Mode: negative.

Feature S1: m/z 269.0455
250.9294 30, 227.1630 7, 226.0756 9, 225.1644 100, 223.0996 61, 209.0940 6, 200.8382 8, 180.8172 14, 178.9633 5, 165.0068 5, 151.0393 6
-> Best ion formula, uncertain: C15H9O5-. Some main peaks are unassigned, so the spectrum may be mixed. RT = 377 s Energy setting: 35.

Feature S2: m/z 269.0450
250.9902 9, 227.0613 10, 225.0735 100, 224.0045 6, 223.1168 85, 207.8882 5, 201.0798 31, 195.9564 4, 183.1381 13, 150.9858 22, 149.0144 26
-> Best ion formula, uncertain: C15H9O5-. This scan alone may not settle the call. Some main peaks are unassigned, so the spectrum may be mixed. RT = 371 s Energy setting: 35.

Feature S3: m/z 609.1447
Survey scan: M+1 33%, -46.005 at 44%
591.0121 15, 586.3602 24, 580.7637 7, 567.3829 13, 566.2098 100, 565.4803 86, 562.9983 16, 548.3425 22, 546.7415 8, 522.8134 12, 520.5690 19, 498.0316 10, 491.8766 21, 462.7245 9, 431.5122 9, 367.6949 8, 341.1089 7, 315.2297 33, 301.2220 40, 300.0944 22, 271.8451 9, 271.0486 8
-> Best ion formula, uncertain: C27H29O16-. Some main peaks are unassigned, so the spectrum may be mixed. RT = 392 s Energy setting: 35.

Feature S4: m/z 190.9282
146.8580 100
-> Likely inorganic or metal-containing ion. RT = 390 s Energy setting: 35.

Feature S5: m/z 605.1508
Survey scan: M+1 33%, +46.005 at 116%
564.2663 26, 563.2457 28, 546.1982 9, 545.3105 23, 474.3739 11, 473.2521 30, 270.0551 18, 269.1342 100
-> Best ion formula, uncertain: C28H29O15-. This scan alone may not settle the call. Some main peaks are unassigned, so the spectrum may be mixed. RT = 365 s Energy setting: 35.

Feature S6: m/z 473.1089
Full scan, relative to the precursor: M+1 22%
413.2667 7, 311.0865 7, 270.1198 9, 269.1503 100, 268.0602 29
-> Candidate ion formulas, none certain: C15H27N2O11P2- (score 0.64, explains 59%). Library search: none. RT = 375 s Energy setting: 35.

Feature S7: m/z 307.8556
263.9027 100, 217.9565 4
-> Likely inorganic or metal-containing ion. RT = 386 s Energy setting: 35.

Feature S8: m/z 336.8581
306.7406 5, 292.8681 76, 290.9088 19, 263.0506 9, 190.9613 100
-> Likely inorganic or metal-containing ion. RT = 368 s Energy setting: 35.

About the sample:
Listed for the study as a whole: Petroselinum crispum, blank sample
Instrument: LTQ-FT (Thermo Fisher Scientific)
Sample metadata: tissue: shoot; treatment: cultivation shelf grown, 15N labeled; organism: Petroselinum crispum
Title: LC-MS analysis of parsley
